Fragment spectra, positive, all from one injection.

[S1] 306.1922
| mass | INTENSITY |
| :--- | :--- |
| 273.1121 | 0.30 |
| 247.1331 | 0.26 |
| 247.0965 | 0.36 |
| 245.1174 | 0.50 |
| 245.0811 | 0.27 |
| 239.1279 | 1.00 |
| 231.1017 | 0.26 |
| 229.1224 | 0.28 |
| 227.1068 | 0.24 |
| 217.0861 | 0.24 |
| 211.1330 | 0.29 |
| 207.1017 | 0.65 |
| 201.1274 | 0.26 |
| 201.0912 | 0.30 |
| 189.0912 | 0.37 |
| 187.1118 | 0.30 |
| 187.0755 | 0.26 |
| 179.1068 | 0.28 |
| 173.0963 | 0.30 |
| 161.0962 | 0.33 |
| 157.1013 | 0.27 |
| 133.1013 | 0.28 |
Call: Ion formula probably C14H28NO6+. This ion alone may not settle the call. Eluted at 7.0 min.

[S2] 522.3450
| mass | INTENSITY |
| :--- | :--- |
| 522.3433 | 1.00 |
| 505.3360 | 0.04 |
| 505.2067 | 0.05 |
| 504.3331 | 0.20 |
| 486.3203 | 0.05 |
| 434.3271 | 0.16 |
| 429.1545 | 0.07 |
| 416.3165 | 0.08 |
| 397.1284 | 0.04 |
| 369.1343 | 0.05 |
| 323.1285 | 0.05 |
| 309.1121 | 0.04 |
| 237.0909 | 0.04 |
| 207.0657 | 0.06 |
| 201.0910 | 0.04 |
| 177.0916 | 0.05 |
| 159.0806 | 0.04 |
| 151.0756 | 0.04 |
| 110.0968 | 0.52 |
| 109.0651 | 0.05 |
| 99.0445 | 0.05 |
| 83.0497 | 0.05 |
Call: C29H48NO7+; most likely C29H47NO7 as [M+H]+. No structure assigned. This scan alone may not settle the call. Estimated probability 0.77. Eluted at 7.0 min.
Assigned peaks: 83.0497: C5H7O+; 99.0445: C5H7O2+; 109.0651: C7H9O+; 110.0968: C7H12N+; 151.0756: C9H11O2+; 159.0806: C11H11O+; 177.0916: C11H13O2+; 201.0910: C13H13O2+; 207.0657: C11H11O4+; 237.0909: C16H13O2+; 416.3165: C26H42NO3+ loss of C3H6O4; 434.3271: C26H44NO4+ loss of C3H4O3; 486.3203: C29H44NO5+ loss of 2 H2O; 504.3331: C29H46NO6+ loss of H2O; 522.3433: precursor

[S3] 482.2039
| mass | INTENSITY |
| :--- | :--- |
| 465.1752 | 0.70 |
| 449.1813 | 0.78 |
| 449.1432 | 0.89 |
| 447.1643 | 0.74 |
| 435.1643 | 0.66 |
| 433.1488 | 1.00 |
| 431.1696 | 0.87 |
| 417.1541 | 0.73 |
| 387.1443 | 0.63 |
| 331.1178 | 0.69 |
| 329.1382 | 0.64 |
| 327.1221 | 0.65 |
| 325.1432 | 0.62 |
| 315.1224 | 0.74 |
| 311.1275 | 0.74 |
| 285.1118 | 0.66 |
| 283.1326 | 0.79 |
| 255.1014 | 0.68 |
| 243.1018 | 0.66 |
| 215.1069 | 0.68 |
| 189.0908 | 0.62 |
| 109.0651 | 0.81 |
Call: Ion formula probably C23H32NO10+. This ion alone may not settle the call. Estimated probability 0.72. Eluted at 7.0 min.
Assigned peaks: 109.0651: C7H9O+; 189.0908: C12H13O2+; 215.1069: C14H15O2+; 243.1018: C15H15O3+; 255.1014: C16H15O3+; 283.1326: C18H19O3+ loss of C5H13NO7; 285.1118: C17H17O4+ loss of C6H15NO6; 315.1224: C18H19O5+ loss of C5H13NO5; 325.1432: C20H21O4+ loss of C3H11NO6; 329.1382: C19H21O5+ loss of C4H11NO5; 331.1178: C18H19O6+ loss of C5H13NO4; 387.1443: C21H23O7+ loss of C2H9NO3; 417.1541: C22H25O8+ loss of CH7NO2; 433.1488: C22H25O9+ loss of CH7NO; 435.1643: C22H27O9+ loss of CH5NO; 447.1643: C23H27O9+ loss of H2O + NH3; 465.1752: C23H29O10+ loss of NH3

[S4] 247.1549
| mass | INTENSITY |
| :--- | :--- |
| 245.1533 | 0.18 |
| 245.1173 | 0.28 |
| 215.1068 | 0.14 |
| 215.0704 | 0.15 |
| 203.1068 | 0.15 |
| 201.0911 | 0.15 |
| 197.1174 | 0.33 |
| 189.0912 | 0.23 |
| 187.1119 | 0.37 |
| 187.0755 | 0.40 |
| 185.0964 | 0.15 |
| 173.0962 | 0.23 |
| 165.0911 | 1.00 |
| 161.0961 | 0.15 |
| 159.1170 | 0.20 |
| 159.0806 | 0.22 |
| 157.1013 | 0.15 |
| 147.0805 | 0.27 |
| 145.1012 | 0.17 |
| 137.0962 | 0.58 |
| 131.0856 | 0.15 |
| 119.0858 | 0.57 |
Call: C12H23O5+; most likely C12H22O5 as [M+H]+. No structure assigned. Estimated probability 0.86. Eluted at 7.1 min.
Assigned peaks: 119.0858: C9H11+ loss of C3H12O5; 131.0856: C10H11+ loss of C2H12O5; 137.0962: C9H13O+ loss of C3H10O4; 145.1012: C11H13+ loss of CH10O5; 147.0805: C10H11O+ loss of C2H12O4; 157.1013: C12H13+ loss of H10O5; 159.0806: C11H11O+ loss of CH12O4; 161.0961: C11H13O+ loss of CH10O4; 165.0911: C10H13O2+ loss of C2H10O3; 197.1174: C11H17O3+ loss of CH6O2

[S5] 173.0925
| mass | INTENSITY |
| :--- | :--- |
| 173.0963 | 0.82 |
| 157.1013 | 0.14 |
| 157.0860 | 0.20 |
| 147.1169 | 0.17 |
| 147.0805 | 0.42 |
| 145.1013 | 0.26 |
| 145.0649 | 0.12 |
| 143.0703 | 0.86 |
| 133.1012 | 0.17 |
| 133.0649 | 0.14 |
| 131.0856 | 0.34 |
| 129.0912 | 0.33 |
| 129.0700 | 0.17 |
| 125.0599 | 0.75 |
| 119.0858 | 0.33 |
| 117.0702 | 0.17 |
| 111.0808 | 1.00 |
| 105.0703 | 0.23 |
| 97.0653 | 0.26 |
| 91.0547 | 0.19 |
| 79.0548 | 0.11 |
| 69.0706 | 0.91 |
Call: Formula candidates: C7H13N2O3+ (score 0.81, explains 47%). Top candidate: [M+H]+ of C7H12N2O3. Assuming C7H13N2O3+: peaks explained: 97.0653 C6H9O+, 79.0548 C6H7+, 69.0706 C5H9+. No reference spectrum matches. Eluted at 7.1 min.

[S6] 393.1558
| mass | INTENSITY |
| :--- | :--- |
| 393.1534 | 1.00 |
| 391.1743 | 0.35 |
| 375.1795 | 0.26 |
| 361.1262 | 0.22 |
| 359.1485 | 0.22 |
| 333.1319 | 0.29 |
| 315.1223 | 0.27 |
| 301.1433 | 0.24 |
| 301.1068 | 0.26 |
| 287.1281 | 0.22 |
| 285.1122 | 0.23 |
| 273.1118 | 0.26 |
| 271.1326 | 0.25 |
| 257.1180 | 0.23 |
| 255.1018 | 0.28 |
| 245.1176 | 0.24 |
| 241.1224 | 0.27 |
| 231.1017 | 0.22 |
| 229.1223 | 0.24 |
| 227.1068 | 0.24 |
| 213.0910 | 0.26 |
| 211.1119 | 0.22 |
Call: C20H25O8+; most likely C20H24O8 as [M+H]+. No structure assigned. Estimated probability 0.89. Eluted at 7.1 min.
Assigned peaks: 211.1119: C15H15O+ loss of C5H10O7; 213.0910: C14H13O2+ loss of C6H12O6; 227.1068: C15H15O2+ loss of C5H10O6; 229.1223: C15H17O2+ loss of C5H8O6; 231.1017: C14H15O3+ loss of C6H10O5; 241.1224: C16H17O2+ loss of C4H8O6; 245.1176: C15H17O3+ loss of C5H8O5; 255.1018: C16H15O3+ loss of C4H10O5; 257.1180: C16H17O3+ loss of C4H8O5; 271.1326: C17H19O3+ loss of C3H6O5; 273.1118: C16H17O4+ loss of C4H8O4; 285.1122: C17H17O4+ loss of C3H8O4; 287.1281: C17H19O4+ loss of C3H6O4; 301.1068: C17H17O5+ loss of C3H8O3; 301.1433: C18H21O4+ loss of C2H4O4; 315.1223: C18H19O5+ loss of C2H6O3; 393.1534: precursor

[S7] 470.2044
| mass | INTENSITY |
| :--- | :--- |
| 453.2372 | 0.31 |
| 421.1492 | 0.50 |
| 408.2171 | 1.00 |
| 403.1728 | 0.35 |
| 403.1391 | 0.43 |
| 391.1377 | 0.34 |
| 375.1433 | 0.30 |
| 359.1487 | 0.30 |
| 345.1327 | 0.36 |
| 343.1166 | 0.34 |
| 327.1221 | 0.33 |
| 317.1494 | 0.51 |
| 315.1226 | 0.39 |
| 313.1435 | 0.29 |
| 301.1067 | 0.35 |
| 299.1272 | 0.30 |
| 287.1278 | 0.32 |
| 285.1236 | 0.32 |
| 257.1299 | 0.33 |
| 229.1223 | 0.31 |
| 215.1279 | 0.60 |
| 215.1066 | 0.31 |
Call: No formula scored well. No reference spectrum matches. Eluted at 7.2 min.

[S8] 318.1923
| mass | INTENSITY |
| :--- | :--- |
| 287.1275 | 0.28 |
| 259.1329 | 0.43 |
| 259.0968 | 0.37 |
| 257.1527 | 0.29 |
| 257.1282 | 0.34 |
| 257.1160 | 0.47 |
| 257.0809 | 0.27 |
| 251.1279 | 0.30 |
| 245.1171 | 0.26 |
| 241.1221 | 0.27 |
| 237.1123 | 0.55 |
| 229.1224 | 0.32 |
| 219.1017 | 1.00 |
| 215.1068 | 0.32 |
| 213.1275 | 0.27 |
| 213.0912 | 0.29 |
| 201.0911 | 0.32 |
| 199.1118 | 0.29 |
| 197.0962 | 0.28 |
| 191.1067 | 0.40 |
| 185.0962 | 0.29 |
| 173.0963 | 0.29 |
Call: Probably not a sample metabolite as such: calcium adduct ion, CaC10H31N4O3Na+. Estimated probability 0.61. Eluted at 7.2 min.

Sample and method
Listed for the study as a whole: Synechococcus, environmental samples
MS platform: Q Exactive HF-X
Preparation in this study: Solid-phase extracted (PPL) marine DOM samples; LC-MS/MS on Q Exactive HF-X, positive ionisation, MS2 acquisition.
Method: positive mode, MS2, Q Exactive HF-X
Data set: DOM Interlab-LCMS 2021 - lab 18
Keywords: DOM, Interlab LCMS
